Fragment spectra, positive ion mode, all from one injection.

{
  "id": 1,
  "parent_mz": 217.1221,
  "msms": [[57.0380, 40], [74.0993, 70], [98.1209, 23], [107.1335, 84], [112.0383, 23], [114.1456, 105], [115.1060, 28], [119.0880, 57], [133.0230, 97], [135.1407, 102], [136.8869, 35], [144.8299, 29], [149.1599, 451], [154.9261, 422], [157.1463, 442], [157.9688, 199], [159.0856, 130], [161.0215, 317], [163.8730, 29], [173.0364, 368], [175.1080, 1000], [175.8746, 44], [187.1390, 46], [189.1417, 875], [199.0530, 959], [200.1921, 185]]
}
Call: Composition C14H17O2+; not identified further. This scan alone may not settle the call. Some main peaks are unassigned, so the spectrum may be mixed. Retention time: 6.6 min.

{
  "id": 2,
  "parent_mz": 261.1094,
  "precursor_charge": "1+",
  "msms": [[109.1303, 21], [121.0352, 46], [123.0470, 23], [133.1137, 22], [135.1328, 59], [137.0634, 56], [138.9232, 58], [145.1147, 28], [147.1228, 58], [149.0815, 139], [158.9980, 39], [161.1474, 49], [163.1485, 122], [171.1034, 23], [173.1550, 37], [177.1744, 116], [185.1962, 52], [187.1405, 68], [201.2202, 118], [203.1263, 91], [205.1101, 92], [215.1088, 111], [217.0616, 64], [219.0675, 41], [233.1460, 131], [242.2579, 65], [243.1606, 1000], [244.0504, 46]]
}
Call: Best ion formula, uncertain: C13H18NaO4+. This scan alone may not settle the call. Some main peaks are unassigned, so the spectrum may be mixed. Retention time: 6.6 min.

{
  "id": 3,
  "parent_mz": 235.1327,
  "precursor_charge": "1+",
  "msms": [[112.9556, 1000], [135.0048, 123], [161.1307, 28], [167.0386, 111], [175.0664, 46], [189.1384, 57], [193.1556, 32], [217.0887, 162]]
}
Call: Composition C14H19O3+; not identified further. This scan alone may not settle the call. Some main peaks are unassigned, so the spectrum may be mixed. Retention time: 6.8 min.

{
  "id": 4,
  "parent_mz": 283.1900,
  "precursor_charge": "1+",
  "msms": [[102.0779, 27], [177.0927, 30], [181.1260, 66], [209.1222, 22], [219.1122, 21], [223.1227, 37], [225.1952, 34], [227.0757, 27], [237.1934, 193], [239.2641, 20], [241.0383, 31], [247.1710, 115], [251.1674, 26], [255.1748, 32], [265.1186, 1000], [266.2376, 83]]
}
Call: Best ion formula, uncertain: C16H27O4+. This scan alone may not settle the call. Some main peaks are unassigned, so the spectrum may be mixed. Retention time: 6.7 min.

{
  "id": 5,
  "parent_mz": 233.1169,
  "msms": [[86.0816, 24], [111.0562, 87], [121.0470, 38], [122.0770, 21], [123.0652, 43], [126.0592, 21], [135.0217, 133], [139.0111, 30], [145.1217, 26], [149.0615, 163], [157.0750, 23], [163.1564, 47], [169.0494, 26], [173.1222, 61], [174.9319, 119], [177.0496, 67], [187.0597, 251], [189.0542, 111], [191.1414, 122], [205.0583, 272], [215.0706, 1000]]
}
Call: Composition C14H17O3+; not identified further. This scan alone may not settle the call. Some main peaks are unassigned, so the spectrum may be mixed. Retention time: 6.9 min.

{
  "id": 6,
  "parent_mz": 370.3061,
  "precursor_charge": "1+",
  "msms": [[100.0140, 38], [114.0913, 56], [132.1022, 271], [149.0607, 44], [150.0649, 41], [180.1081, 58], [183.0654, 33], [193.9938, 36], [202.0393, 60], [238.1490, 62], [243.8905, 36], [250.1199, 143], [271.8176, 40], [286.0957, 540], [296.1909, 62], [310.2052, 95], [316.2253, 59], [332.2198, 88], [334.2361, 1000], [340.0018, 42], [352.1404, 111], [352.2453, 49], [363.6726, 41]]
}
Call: Low-mass fragments fit 132.1022 C6H14NO2+, 114.0913 C6H12NO+. Retention time: 6.6 min.

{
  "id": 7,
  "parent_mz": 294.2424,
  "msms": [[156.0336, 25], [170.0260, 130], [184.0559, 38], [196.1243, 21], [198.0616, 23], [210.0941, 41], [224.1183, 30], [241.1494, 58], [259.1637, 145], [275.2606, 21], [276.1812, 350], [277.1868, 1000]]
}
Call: Composition C18H32NO2+; not identified further. This scan alone may not settle the call. Some main peaks are unassigned, so the spectrum may be mixed. Retention time: 6.5 min.

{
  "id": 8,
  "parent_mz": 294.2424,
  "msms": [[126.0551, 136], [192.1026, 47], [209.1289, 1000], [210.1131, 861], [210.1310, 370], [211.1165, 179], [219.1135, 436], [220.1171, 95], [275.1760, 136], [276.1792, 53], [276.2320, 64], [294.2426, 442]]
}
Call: Composition C18H32NO2+; not identified further. This scan alone may not settle the call. Retention time: 7.6 min.

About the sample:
Sample origin: Homo sapiens
Mass spectrometer: LTQ Orbitrap Velos
Treatment: MERS-CoV delta4b mutant infection
Time: 12 hours
Material: Calu-3 2B4 cells
Method: lipidomics, positive mode
Dataset: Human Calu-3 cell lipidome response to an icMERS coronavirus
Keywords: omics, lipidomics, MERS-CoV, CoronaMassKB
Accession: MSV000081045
